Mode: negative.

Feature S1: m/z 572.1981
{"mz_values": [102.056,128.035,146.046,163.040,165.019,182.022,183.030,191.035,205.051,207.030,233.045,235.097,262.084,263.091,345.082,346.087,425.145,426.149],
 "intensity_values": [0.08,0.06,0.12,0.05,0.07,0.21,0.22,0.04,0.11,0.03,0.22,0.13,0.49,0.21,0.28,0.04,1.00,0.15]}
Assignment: By mass alone: 128.035 C5H6NO3-, 102.056 C4H8NO2-. Formula: undetermined. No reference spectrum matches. Energy setting: 27.5.

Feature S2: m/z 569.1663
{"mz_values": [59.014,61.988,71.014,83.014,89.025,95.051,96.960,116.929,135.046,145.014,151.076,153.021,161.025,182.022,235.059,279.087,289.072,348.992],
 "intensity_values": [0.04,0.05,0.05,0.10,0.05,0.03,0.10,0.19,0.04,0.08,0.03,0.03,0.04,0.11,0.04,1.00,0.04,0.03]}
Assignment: Best ion formula, uncertain: C29H29O12-. Energy setting: 27.5.
Annotated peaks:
- 289.072 = C15H13O6-
- 279.087 = C14H15O6-
- 182.022 = C8H6O5-•
- 145.014 = C5H5O5-
- 135.046 = C8H7O2-
- 89.025 = C3H5O3-
- 83.014 = C4H3O2-
- 71.014 = C3H3O2-

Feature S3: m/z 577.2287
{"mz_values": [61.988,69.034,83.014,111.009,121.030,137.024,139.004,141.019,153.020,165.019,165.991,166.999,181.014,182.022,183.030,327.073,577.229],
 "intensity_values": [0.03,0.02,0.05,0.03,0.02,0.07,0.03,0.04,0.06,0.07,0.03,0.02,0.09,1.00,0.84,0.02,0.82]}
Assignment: Best ion formula, uncertain: C29H37O12-. Energy setting: 27.5.
Annotated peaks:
- 577.229 = C29H37O12- (precursor)
- 183.030 = C8H7O5-
- 182.022 = C8H6O5-•
- 181.014 = C8H5O5-
- 165.019 = C8H5O4-
- 153.020 = C7H5O4-
- 141.019 = C6H5O4-
- 137.024 = C7H5O3-
- 83.014 = C4H3O2-

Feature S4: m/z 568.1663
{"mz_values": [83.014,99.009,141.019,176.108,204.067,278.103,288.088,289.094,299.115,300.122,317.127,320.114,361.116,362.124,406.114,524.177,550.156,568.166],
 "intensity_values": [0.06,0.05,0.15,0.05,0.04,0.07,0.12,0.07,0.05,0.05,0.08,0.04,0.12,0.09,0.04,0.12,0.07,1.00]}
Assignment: Neutral losses: H2O to 550.156, CO2 to 524.177, C6H10O5 to 406.114. Ranked ion formulas (unconfirmed): C25H30NO14-, score 0.87. Assuming C25H30NO14-: main product ions: 550.156 C25H28NO13-, 524.177 C24H30NO12-, 406.114 C19H20NO9-, 362.124 C18H20NO7-, 361.116 C15H21O10-, 320.114 C16H18NO6-, 299.115 C14H19O7-, 289.094 C12H17O8-, 288.088 C15H14NO5-, 278.103 C14H16NO5-, 204.067 C11H10NO3-, 176.108 C11H14NO-, 141.019 C6H5O4-, 99.009 C4H3O3-, 83.014 C4H3O2-. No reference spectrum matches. Energy setting: 27.5.

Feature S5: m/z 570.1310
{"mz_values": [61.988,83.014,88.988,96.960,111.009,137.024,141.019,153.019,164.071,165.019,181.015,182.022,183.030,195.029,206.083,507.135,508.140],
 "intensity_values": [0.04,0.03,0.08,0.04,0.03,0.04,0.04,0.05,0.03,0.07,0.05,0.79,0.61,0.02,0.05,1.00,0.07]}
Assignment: Ranked ion formulas (unconfirmed): C33H20N3O7-, score 0.19. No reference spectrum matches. Energy setting: 27.5.

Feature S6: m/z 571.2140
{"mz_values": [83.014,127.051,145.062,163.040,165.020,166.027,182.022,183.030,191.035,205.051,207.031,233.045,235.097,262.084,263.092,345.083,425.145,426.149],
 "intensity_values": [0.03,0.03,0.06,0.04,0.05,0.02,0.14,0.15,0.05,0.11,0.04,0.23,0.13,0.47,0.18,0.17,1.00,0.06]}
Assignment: By mass alone: 145.062 C5H9N2O3-. Ranked ion formulas (unconfirmed): C25H35N2O13-, score 0.42. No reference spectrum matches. Energy setting: 27.5.

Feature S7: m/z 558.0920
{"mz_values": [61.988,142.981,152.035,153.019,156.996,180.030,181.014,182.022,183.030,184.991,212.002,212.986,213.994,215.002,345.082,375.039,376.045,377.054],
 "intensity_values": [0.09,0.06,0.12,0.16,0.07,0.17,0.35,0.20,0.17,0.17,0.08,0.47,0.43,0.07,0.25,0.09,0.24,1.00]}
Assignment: Ranked ion formulas (unconfirmed): C22H24NO14S-, score 0.27. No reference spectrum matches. Energy setting: 27.5.

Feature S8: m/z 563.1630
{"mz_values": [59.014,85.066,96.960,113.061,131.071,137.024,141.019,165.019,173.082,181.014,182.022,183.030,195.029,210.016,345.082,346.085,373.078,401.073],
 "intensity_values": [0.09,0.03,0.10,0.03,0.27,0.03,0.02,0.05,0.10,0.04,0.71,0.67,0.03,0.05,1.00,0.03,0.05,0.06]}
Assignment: Best ion formula, uncertain: C23H31O16-. Energy setting: 27.5.
Annotated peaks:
- 401.073 = C16H17O12-
- 373.078 = C15H17O11-
- 345.082 = C14H17O10-
- 183.030 = C8H7O5-
- 182.022 = C8H6O5-•
- 181.014 = C8H5O5-
- 173.082 = C8H13O4-
- 165.019 = C8H5O4-
- 131.071 = C6H11O3-
- 59.014 = C2H3O2-

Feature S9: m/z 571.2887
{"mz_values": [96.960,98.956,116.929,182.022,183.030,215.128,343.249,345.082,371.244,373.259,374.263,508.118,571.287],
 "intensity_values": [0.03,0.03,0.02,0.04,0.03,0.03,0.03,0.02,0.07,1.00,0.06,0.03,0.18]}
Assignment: Best ion formula, uncertain: C26H48ClO11-. Energy setting: 27.5.
Annotated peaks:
- 571.287 = C26H48ClO11- (precursor)
- 373.259 = C20H37O6-
- 371.244 = C20H35O6-

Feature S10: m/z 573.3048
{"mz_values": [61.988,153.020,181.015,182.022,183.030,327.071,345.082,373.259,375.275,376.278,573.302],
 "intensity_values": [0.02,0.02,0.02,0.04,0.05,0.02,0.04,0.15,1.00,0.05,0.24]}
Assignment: Likely formula C26H50O11 ([M+Cl]-, ion C26H50ClO11-). Energy setting: 27.5.
Annotated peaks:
- 573.302 = C26H50ClO11- (precursor)
- 375.275 = C20H39O6-
- 373.259 = C20H37O6-
- 183.030 = C8H7O5-

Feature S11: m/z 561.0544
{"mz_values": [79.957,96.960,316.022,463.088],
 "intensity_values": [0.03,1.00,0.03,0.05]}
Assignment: Ranked ion formulas (unconfirmed): C21H21O16S-, score 0.52. If right, neutral C21H22O16S, [M-H]-. Assuming C21H21O16S-: fragments: 463.088 C21H19O12-, 96.960 HO4S-. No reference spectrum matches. Energy setting: 27.5.

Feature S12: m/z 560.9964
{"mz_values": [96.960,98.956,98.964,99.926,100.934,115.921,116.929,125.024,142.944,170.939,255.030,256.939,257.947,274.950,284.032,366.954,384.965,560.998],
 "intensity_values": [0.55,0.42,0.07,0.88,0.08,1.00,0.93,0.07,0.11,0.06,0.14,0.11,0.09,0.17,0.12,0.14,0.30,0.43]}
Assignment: Reads as inorganic or metal-containing ion. Energy setting: 27.5.

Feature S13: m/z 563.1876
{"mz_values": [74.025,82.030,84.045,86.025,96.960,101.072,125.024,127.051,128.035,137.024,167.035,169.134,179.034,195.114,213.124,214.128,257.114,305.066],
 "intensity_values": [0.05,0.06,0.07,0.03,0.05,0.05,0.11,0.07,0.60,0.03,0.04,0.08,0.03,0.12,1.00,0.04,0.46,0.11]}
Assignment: By mass alone: 128.035 C5H6NO3-, 127.051 C5H7N2O2-, 125.024 C6H5O3-, 84.045 C4H6NO-, 82.030 C4H4NO-, 74.025 C2H4NO2-. Formula: undetermined. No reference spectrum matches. Energy setting: 27.5.

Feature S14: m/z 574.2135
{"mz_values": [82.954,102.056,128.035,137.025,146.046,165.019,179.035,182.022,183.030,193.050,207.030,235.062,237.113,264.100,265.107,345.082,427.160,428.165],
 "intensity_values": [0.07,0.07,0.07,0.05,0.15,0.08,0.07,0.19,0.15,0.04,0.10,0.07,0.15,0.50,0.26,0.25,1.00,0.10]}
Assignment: By mass alone: 128.035 C5H6NO3-, 102.056 C4H8NO2-. Formula: undetermined. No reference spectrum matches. Energy setting: 27.5.

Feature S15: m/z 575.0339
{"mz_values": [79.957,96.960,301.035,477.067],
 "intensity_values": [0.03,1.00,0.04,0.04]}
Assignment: Reads as inorganic or metal-containing ion. Energy setting: 27.5.

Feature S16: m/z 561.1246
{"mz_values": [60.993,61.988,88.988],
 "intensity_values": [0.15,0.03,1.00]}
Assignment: Best ion formula, uncertain: C26H25O14-. Energy setting: 27.5.
Annotated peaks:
- 88.988 = C2HO4-
- 60.993 = CHO3-

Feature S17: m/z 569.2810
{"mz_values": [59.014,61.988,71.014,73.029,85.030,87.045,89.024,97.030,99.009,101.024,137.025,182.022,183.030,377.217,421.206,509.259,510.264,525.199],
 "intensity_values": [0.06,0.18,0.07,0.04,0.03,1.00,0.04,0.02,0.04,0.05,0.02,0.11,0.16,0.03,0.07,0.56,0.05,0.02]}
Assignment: Best ion formula, uncertain: C25H45O14-. Energy setting: 27.5.
Annotated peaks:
- 509.259 = C23H41O12-
- 183.030 = C8H7O5-
- 182.022 = C8H6O5-•
- 101.024 = C4H5O3-
- 89.024 = C3H5O3-
- 87.045 = C4H7O2-
- 71.014 = C3H3O2-
- 59.014 = C2H3O2-

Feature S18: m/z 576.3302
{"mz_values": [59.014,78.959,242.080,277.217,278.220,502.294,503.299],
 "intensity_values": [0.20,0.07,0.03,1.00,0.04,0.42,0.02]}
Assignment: Likely formula C26H48NO7P ([M+CH3COO]-, ion C28H51NO9P-). Class: Glycerophospholipids. Energy setting: 27.5.
Annotated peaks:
- 502.294 = C25H45NO7P-
- 277.217 = C18H29O2-
- 78.959 = O3P-
- 59.014 = C2H3O2-

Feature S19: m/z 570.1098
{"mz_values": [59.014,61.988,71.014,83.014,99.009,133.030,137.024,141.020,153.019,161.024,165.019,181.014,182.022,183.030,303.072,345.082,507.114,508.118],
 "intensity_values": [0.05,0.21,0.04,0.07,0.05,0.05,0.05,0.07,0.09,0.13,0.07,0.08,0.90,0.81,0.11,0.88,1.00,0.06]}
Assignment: By mass alone: 141.020 C6H5O4-, 83.014 C4H3O2-. Formula: undetermined. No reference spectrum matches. Energy setting: 27.5.

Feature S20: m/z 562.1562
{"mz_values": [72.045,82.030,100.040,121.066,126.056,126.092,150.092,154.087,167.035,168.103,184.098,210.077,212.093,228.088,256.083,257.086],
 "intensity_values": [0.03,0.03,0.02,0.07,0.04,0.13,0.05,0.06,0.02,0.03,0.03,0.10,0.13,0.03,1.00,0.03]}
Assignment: Ranked ion formulas (unconfirmed): C26H28NO13-, score 0.86. If right, neutral C26H29NO13, [M-H]-. Assuming C26H28NO13-: fragment formulas: 256.083 C11H14NO6-, 212.093 C10H14NO4-, 210.077 C10H12NO4-, 154.087 C8H12NO2-, 150.092 C9H12NO-, 126.092 C7H12NO-, 121.066 C8H9O-. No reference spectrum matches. Energy setting: 27.5.

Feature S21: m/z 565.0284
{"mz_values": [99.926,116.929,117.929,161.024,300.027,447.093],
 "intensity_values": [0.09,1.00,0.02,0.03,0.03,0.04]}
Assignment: Reads as inorganic or metal-containing ion. Energy setting: 27.5.

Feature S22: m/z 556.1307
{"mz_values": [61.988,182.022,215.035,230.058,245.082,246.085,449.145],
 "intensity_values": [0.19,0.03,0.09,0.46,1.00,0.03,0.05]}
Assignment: Formula: undetermined. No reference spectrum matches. Energy setting: 27.5.

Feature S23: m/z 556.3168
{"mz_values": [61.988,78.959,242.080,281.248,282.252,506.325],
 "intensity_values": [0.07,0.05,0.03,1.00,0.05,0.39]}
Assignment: Tentatively the lipid LPC 18:1 (C26H52NO7P, [M+Cl]-). Energy setting: 27.5.
Annotated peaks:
- 281.248 = C18H33O2-

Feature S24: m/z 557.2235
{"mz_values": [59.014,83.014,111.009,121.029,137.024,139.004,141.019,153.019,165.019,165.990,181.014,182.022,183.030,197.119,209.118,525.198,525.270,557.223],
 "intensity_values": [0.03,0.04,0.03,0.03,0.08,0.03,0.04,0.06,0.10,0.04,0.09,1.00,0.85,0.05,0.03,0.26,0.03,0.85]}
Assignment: Best ion formula, uncertain: C26H37O13-. Energy setting: 27.5.
Annotated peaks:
- 557.223 = C26H37O13- (precursor)
- 525.198 = C25H33O12-
- 197.119 = C11H17O3-
- 183.030 = C8H7O5-
- 182.022 = C8H6O5-•
- 181.014 = C8H5O5-
- 165.019 = C8H5O4-
- 153.019 = C7H5O4-
- 141.019 = C6H5O4-
- 137.024 = C7H5O3-

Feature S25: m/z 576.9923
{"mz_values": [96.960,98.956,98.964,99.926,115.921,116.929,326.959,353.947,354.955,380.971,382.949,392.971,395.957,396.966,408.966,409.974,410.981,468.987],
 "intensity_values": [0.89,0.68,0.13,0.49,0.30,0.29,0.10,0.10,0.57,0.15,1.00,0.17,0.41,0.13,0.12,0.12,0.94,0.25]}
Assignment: Reads as inorganic or metal-containing ion. Energy setting: 27.5.

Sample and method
Organism listed for the study: Pleuropterus multiflorus
Instrument: Q Exactive
Project: Reference metabolome of Pleuropterus multiflorus, several tissues, redundant spectra removed
